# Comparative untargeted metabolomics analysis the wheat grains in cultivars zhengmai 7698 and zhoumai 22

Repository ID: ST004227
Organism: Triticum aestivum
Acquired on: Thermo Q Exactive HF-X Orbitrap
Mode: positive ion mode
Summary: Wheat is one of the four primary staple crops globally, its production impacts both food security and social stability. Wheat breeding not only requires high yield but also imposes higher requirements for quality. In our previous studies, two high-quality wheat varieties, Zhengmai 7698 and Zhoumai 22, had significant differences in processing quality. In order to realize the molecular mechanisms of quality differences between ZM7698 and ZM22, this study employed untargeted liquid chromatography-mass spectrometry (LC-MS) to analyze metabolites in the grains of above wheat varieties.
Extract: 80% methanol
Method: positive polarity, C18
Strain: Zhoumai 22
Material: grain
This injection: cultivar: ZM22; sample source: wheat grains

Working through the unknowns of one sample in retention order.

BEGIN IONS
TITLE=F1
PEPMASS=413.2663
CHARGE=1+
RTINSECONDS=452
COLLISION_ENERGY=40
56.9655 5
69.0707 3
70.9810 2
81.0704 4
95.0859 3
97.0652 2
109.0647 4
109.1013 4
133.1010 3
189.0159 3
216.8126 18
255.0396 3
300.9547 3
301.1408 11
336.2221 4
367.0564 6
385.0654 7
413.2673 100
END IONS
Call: Ion formula probably C24H38NaO4+.

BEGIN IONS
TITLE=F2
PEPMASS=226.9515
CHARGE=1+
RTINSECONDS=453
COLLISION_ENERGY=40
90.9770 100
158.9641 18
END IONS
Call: Probably not a sample metabolite as such: salt cluster ion, C3HO4F3Na3+. This scan alone may not settle the call.

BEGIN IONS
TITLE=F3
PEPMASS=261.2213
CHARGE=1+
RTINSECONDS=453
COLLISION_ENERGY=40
67.0550 14 C5H7+
79.0548 23 C6H7+
81.0705 19 C6H9+
91.0548 9 C7H7+
93.0704 34 C7H9+
95.0860 15 C7H11+
98.0969 74
105.0706 9 C8H9+
107.0861 21 C8H11+
114.0917 8
121.1014 22 C9H13+
135.1171 15 C10H15+
145.1012 8 C11H13+
149.1328 10 C11H17+
163.1488 8 C12H19+ (C6H10O lost)
214.9823 19
243.2109 14 C18H27+ (H2O lost)
261.2219 100 precursor
END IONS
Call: Composition C18H29O+; not identified further. The spectrum may be mixed.
